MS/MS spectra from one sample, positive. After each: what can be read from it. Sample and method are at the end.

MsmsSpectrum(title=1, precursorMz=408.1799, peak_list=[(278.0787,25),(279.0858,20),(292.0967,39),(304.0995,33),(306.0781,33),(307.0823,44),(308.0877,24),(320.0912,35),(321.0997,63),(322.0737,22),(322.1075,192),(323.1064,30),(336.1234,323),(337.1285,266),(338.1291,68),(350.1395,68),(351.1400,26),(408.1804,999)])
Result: Ion C24H26NO5+, likely [M+H]+ of C24H25NO5; structure open. Elutes at 3.3 min.

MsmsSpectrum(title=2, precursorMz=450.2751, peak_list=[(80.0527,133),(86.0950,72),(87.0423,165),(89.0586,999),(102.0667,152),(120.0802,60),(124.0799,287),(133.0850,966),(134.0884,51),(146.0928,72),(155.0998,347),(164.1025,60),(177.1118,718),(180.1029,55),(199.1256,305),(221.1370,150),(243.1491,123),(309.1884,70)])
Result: Small ions: 133.0850 C6H13O3+, 120.0802 C8H10N+. Elutes at 3.2 min.

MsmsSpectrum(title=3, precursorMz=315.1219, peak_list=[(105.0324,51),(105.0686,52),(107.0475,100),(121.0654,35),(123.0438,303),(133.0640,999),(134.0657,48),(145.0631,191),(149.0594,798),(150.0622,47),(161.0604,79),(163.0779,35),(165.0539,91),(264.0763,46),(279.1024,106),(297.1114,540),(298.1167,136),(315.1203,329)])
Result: Tentatively 6-Hydroxyenterolactone, O=C1OCC(Cc2cccc(O)c2)C1Cc1cc(O)ccc1O or a related isomer (C18H18O5, [M+H]+). Likely class: Furanoid lignans. Elutes at 3.2 min.
Ranked candidates for C18H18O5 [M+H]+: 5-Hydroxyenterolactone, O=C1OCC(Cc2cccc(O)c2)C1Cc1cc(O)cc(O)c1 (0.26); 4'-Hydroxyenterolactone, O=C1OCC(Cc2ccc(O)c(O)c2)C1Cc1cccc(O)c1 (0.10); 4-Hydroxyenterolactone, O=C1OCC(Cc2cccc(O)c2)C1Cc1ccc(O)c(O)c1 (0.08); 6'-Hydroxyenterolactone, O=C1OCC(Cc2cc(O)ccc2O)C1Cc1cccc(O)c1 (0.04); 6-Hydroxyenterolactone, O=C1OCC(Cc2cccc(O)c2)C1Cc1cc(O)ccc1O (0.04); none of these (0.48)
Peaks: 105.0324: C7H5O+; 105.0686: C8H9+; 123.0438: C7H7O2+; 133.0640: C9H9O+; 145.0631: C10H9O+; 149.0594: C9H9O2+; 165.0539: C9H9O3+; 297.1114: C18H17O4+; 315.1203: precursor

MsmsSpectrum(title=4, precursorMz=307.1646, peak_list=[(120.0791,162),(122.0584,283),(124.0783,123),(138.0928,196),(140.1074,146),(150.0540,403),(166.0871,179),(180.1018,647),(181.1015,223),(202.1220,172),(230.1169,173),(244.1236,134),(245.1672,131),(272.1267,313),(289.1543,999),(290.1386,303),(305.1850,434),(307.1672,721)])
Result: Mass differences fit H2O + NH3 to 272.1267. Elutes at 3.2 min.

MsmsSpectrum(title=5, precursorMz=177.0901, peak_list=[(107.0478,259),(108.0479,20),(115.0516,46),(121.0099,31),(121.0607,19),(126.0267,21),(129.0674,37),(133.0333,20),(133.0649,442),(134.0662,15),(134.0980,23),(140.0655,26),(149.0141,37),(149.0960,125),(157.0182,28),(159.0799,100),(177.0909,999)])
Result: Composition C11H13O2+; not identified further. This scan alone may not settle the call. Elutes at 3.3 min.
Ranked candidates for C11H12O2 [M+H]+: 3-oxo-5-propan-2-ylcyclohepta-1,4,6-triene-1-carbaldehyde, CC(C)c1ccc(C=O)cc(=O)c1 (0.13); 4-hydroxy-6,7,8,9-tetrahydrobenzo[7]annulen-5-one, O=C1CCCCc2cccc(O)c21 (0.03); none of these (0.84)
Peaks: 107.0478: C7H7O+; 133.0649: C9H9O+; 149.0960: C10H13O+; 159.0799: C11H11O+; 177.0909: precursor

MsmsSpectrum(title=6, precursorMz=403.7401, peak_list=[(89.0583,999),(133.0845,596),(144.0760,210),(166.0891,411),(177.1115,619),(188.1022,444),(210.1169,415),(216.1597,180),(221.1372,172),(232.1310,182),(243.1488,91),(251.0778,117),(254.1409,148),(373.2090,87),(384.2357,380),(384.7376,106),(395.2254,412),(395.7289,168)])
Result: Small ions: 144.0760 C5H10N3O2+. Elutes at 3.1 min.

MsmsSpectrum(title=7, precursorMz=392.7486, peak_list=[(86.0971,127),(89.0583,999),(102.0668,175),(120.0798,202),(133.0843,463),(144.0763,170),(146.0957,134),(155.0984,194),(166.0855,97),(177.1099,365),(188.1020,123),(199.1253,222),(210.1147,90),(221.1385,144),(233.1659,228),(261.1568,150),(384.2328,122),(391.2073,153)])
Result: Small ions: 146.0957 C10H12N+, 144.0763 C5H10N3O2+, 120.0798 C8H10N+. Elutes at 3.1 min.

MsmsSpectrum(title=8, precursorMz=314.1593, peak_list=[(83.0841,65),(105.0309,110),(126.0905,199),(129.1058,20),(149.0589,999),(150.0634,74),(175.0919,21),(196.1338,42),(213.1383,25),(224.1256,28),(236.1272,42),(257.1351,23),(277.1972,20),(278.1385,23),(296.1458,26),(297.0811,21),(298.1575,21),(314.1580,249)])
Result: Candidate ion formulas, none certain: C15H24NO6+, score 0.65. Top candidate: [M+H]+ of C15H23NO6. Under C15H24NO6+: main product ions: 236.1272 C13H18NO3+, 149.0589 C9H9O2+, 126.0905 C7H12NO+, 83.0841 C6H11+. Elutes at 3.0 min.

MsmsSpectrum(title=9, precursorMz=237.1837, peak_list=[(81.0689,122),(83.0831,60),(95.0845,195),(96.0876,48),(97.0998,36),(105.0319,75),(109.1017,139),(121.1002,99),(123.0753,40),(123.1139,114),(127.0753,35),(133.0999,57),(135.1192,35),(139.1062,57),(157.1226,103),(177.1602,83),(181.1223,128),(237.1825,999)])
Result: Composition C15H25O2+; not identified further. This scan alone may not settle the call. Elutes at 3.2 min.

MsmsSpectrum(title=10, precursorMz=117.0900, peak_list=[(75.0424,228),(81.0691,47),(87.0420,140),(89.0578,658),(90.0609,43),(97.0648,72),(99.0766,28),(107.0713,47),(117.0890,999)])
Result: Mass differences fit C2H4 to 89.0578, C3H6 to 75.0424. Elutes at 3.3 min.

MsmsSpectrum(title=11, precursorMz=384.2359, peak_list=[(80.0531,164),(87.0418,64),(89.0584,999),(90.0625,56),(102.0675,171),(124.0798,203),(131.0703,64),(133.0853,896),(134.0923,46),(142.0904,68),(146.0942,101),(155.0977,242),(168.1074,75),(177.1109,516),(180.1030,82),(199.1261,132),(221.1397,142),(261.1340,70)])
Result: Tentative composition C20H34NO6+. This scan alone may not settle the call. Elutes at 3.0 min.
Peaks: 89.0584: C4H9O2+; 131.0703: C6H11O3+; 133.0853: C6H13O3+; 177.1109: C8H17O4+; 221.1397: C13H19NO2+•

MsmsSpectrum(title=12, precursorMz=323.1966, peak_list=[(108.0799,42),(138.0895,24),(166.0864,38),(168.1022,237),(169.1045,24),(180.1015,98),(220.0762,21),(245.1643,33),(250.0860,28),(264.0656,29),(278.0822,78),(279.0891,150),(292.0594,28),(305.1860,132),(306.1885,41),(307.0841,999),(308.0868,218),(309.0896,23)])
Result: Tentative composition C17H27N2O4+. This scan alone may not settle the call. Elutes at 3.1 min.

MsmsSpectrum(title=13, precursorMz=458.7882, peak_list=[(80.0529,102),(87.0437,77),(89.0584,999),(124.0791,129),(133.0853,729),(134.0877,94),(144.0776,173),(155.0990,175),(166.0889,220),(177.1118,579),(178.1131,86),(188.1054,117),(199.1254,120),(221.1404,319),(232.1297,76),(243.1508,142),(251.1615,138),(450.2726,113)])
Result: Small ions: 133.0853 C6H13O3+, 87.0437 C4H7O2+. Elutes at 3.2 min.

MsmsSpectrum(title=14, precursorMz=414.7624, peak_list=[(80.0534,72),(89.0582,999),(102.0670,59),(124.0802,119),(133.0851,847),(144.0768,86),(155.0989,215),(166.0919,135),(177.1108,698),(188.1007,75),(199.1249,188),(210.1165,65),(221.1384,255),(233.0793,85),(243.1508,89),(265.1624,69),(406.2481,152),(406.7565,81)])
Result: Small ions: 133.0851 C6H13O3+. Elutes at 3.1 min.

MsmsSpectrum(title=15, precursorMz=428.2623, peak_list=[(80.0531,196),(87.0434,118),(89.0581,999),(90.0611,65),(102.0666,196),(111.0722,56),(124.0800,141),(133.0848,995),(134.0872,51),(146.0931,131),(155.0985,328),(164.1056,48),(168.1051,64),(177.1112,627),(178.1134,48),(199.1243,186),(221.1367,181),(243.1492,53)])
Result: Tentative composition C22H38NO7+. This scan alone may not settle the call. Elutes at 3.1 min.
Peaks: 87.0434: C4H7O2+; 133.0848: C6H13O3+; 164.1056: C10H14NO+; 177.1112: C8H17O4+; 221.1367: C10H21O5+

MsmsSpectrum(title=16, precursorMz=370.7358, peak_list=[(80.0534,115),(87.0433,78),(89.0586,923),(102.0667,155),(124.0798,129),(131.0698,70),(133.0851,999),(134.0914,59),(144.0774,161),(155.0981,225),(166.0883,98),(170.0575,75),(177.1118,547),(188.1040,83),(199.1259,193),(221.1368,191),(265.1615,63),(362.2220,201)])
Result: Small ions: 133.0851 C6H13O3+, 131.0698 C6H11O3+, 87.0433 C4H7O2+. Elutes at 3.0 min.

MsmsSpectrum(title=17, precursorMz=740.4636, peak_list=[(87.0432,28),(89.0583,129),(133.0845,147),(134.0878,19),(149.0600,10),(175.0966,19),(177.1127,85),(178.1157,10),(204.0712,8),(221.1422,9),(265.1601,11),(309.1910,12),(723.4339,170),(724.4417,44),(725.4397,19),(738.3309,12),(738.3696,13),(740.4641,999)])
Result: Likely HO-PEG16-OH, OCCOCCOCCOCCOCCOCCOCCOCCOCCOCCOCCOCCOCCOCCOCCOCCO (C32H66O17, [M+NH4]+). This scan alone may not settle the call. Elutes at 3.0 min.
Ranked candidates for C32H66O17 [M+NH4]+: HO-PEG16-OH, OCCOCCOCCOCCOCCOCCOCCOCCOCCOCCOCCOCCOCCOCCOCCOCCO (0.73); none of these (0.27)
Peaks: 87.0432: C4H7O2+; 89.0583: C4H9O2+ (piece *CCOCCO); 133.0845: C6H13O3+ (piece *CCOCCOCCO); 723.4339: C32H67O17+; 740.4641: precursor

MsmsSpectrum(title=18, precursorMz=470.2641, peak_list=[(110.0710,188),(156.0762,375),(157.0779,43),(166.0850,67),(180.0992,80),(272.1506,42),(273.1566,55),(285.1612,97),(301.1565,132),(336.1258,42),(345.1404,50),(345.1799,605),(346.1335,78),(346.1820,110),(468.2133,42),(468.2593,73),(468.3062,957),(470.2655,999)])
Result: Small ions: 156.0762 C6H10N3O2+, 110.0710 C5H8N3+. Elutes at 3.3 min.

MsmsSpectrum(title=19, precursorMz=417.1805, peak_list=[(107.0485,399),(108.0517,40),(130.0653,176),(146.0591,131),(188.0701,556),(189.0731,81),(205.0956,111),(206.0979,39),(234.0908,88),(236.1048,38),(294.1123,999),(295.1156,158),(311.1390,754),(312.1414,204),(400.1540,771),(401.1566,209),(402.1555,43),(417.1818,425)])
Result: Ion C25H25N2O4+, likely [M+H]+ of C25H24N2O4; structure open. Elutes at 3.2 min.

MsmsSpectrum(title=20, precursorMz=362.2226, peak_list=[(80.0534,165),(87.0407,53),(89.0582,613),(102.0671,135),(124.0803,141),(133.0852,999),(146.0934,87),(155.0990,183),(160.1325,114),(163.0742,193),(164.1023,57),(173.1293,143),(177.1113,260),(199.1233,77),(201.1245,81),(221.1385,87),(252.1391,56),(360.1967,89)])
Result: Small ions: 160.1325 C8H18NO2+, 133.0852 C6H13O3+. Elutes at 3.0 min.

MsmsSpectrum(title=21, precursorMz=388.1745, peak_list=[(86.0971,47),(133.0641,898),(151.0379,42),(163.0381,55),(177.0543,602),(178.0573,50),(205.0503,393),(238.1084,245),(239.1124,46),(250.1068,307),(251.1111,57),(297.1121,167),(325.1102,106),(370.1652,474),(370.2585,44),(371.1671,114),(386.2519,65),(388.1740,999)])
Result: Tentative composition C21H26NO6+. This scan alone may not settle the call. Elutes at 3.2 min.
Peaks: 133.0641: C9H9O+; 151.0379: C8H7O3+; 163.0381: C9H7O3+; 177.0543: C10H9O3+; 250.1068: C13H16NO4+; 297.1121: C21H15NO+•; 388.1740: precursor

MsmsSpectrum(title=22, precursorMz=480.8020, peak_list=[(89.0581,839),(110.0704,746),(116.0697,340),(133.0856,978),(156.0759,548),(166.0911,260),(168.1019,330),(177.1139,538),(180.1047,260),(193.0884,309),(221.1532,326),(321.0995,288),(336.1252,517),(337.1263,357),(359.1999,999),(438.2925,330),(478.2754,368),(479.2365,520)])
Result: Small ions: 156.0759 C6H10N3O2+, 133.0856 C6H13O3+, 116.0697 C5H10NO2+, 110.0704 C5H8N3+. Elutes at 3.3 min.

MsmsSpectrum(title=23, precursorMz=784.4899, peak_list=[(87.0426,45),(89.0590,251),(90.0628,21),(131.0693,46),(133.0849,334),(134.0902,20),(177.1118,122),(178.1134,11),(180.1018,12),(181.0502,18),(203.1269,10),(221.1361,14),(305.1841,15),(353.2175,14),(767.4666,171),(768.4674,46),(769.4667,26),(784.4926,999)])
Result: Small ions: 133.0849 C6H13O3+, 131.0693 C6H11O3+, 89.0590 C4H9O2+. Elutes at 3.0 min.

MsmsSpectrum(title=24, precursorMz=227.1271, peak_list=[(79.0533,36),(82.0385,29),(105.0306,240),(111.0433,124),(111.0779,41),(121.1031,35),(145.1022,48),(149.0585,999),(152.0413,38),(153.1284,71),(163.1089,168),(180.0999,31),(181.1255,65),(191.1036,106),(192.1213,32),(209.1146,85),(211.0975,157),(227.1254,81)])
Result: Ion C12H19O4+, likely [M+H]+ of C12H18O4; structure open. This scan alone may not settle the call. Elutes at 3.2 min.
Ranked candidates for C12H18O4 [M+H]+: Senkyunolide N, CCCCC1OC(=O)C2=C1CCC(O)C2O (0.13); none of these (0.87)
Peaks: 111.0433: C6H7O2+; 149.0585: C9H9O2+; 227.1254: precursor

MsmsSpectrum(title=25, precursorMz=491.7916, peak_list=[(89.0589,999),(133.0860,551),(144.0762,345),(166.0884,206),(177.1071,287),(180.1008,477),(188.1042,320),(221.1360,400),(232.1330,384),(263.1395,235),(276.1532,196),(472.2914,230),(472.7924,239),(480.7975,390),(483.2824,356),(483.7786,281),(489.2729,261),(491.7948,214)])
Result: Small ions: 144.0762 C5H10N3O2+, 89.0589 C4H9O2+. Elutes at 3.2 min.

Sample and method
Sample origin: Homo sapiens
Instrument: maXis
Material: feces
Title: Danone fermentation study
Keywords: fecal, fermentation, fermented foods
MassIVE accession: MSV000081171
